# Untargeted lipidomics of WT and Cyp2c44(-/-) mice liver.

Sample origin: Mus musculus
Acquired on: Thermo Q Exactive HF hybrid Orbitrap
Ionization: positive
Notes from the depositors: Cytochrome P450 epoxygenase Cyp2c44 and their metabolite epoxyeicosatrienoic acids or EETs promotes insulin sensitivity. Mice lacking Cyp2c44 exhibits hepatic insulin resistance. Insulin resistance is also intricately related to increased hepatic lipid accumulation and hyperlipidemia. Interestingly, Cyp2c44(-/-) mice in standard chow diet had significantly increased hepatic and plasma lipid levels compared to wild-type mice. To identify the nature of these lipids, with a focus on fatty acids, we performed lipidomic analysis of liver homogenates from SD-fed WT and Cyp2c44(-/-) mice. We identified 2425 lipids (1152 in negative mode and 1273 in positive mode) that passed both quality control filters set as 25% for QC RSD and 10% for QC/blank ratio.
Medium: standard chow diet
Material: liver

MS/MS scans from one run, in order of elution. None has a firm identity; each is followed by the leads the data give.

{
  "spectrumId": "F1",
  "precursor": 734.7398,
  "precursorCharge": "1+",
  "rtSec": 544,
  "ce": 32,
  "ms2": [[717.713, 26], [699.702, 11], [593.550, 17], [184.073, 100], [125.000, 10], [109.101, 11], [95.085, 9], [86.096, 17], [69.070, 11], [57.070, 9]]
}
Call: Losses from the precursor: NH3 to 717.713, H2O + NH3 to 699.702. Fragments with one fitting formula: 109.101 C8H13+, 95.085 C7H11+, 86.096 C5H12N+, 69.070 C5H9+, 57.070 C4H9+. Formula: undetermined. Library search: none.

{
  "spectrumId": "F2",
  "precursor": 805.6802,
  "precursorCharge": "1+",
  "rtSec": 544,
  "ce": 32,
  "ms2": [[805.680, 11, "precursor"], [665.588, 3], [184.073, 100, "C5H15NO4P+"], [125.000, 9, "C2H6O4P+"], [86.096, 15, "C5H12N+"], [60.081, 3]]
}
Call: Best ion formula, uncertain: C45H94N2O7P+. Estimated probability 0.74.

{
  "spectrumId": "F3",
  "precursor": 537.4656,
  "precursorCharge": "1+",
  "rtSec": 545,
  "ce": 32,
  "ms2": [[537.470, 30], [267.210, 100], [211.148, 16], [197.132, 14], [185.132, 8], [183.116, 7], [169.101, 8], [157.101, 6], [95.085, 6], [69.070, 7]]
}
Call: Formula candidates: C37H61O2+ 0.83; C32H61N2O4+ 0.13. Assuming C37H61O2+: fragments: 267.210 C20H27+, 211.148 C16H19+, 197.132 C15H17+, 185.132 C14H17+, 183.116 C14H15+, 169.101 C13H13+, 157.101 C12H13+, 95.085 C7H11+, 69.070 C5H9+. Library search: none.

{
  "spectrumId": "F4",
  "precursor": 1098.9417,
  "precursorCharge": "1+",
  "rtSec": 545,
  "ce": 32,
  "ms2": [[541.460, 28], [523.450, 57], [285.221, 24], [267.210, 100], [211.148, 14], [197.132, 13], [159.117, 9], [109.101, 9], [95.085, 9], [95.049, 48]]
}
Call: Fragments with one fitting formula: 159.117 C12H15+, 109.101 C8H13+, 95.085 C7H11+. Formula: undetermined. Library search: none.

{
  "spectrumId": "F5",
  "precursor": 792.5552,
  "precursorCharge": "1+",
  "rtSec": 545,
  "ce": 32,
  "ms2": [[651.535, 100, "C43H71O4+"], [184.073, 74, "C5H15NO4P+"], [109.101, 15, "C8H13+"], [95.085, 18, "C7H11+"], [86.096, 14, "C5H12N+"], [81.070, 15, "C6H9+"], [71.085, 12, "C5H11+"], [69.070, 11, "C5H9+"], [67.054, 14, "C5H7+"], [57.070, 15, "C4H9+"]]
}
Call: Best ion formula, uncertain: C45H79NO8P+. Class: Glycerophospholipids. Estimated probability 0.85.

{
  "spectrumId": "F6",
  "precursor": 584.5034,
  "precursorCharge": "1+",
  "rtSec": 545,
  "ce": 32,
  "ms2": [[566.550, 15], [549.481, 16], [300.289, 80, "C18H38NO2+"], [282.279, 70, "C18H36NO+"], [267.210, 33, "C20H27+"], [95.049, 16, "C6H7O+"], [83.085, 13, "C6H11+"], [81.070, 16, "C6H9+"], [69.070, 15, "C5H9+"], [60.044, 100, "C2H6NO+"]]
}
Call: A weak lead: Cer 38:5;O3, C38H67NO4, [M+H-H2O]+. Estimated probability 0.54.

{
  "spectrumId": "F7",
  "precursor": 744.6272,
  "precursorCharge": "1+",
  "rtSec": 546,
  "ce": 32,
  "ms2": [[605.549, 25], [197.080, 6], [185.076, 3], [184.073, 100, "C5H15NO4P+"], [125.000, 10, "C2H6O4P+"], [95.085, 3], [86.096, 17, "C5H12N+"], [81.070, 4], [60.081, 4], [57.070, 3]]
}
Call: Best ion formula, uncertain: C43H87NO6P+. Estimated probability 0.81.
Structure candidates for C43H87NO6P [M]+, most likely first: CCCCCCCCCCCCCCCCCC(=O)C(COP(=O)(O)OCC[N+](C)(C)C)C(=O)CCCCCCCCCCCCCCCCC (0.12) | none of these (0.88)

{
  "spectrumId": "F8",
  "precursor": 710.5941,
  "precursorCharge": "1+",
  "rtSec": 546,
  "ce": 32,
  "ms2": [[577.518, 100, "C37H69O4+"], [437.325, 97, "C26H45O5+"], [411.310, 43, "C24H43O5+"], [151.075, 88, "C9H11O2+"], [109.065, 25, "C7H9O+"], [95.085, 33, "C7H11+"], [81.070, 30, "C6H9+"], [71.085, 23, "C5H11+"], [71.049, 29, "C4H7O+"], [57.070, 31, "C4H9+"]]
}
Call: Ion C42H80NO7+, likely [M+NH4]+ of C42H76O7; structure open. Estimated probability 0.96.
